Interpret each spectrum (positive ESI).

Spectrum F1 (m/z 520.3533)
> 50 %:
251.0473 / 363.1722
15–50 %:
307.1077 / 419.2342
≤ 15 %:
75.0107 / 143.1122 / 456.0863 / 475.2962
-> Tentatively bis(2,4-ditert-butylphenyl) ethyl phosphate, CCOP(=O)(Oc1ccc(C(C)(C)C)cc1C(C)(C)C)Oc1ccc(C(C)(C)C)cc1C(C)(C)C (C30H47O4P, [M+NH4]+). (p = 0.64). Retention 5.9 min.
Fragment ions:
m/z 251.0473 C12H12O4P+
m/z 363.1722 C20H28O4P+
m/z 419.2342 C24H36O4P+
m/z 475.2962 C28H44O4P+ (C2H7N lost)
Ranked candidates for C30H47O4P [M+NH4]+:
bis(2,4-ditert-butylphenyl) ethyl phosphate, CCOP(=O)(Oc1ccc(C(C)(C)C)cc1C(C)(C)C)Oc1ccc(C(C)(C)C)cc1C(C)(C)C: 0.64
something else: 0.36

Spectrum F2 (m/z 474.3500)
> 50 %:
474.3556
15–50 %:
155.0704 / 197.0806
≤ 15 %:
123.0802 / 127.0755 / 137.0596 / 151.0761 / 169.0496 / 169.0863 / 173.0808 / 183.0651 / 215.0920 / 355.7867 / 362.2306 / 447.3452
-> Fragments with one fitting formula: 155.0704 C8H11O3+, 151.0761 C9H11O2+, 127.0755 C7H11O2+. Retention 5.9 min.

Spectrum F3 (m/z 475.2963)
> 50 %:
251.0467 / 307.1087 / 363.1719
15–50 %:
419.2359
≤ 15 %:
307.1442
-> Tentatively bis(2,4-ditert-butylphenyl) hydrogen phosphate, CC(C)(C)c1ccc(OP(=O)(O)Oc2ccc(C(C)(C)C)cc2C(C)(C)C)c(C(C)(C)C)c1 (C28H43O4P, [M+H]+). (p = 0.59). Retention 5.9 min.
Fragment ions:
m/z 251.0467 C12H12O4P+
m/z 307.1087 C16H20O4P+
m/z 363.1719 C20H28O4P+
m/z 419.2359 C24H36O4P+ (C4H8 lost)
Ranked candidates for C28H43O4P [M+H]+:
bis(2,4-ditert-butylphenyl) hydrogen phosphate, CC(C)(C)c1ccc(OP(=O)(O)Oc2ccc(C(C)(C)C)cc2C(C)(C)C)c(C(C)(C)C)c1: 0.59
something else: 0.41

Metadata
Sample origin: Zea mays, Bacillus subtilis
Instrument: Q-Exactive
Preparation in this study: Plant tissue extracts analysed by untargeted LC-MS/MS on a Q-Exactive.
Material: seed
Time: time point T4
Study: Corn Time Laps II
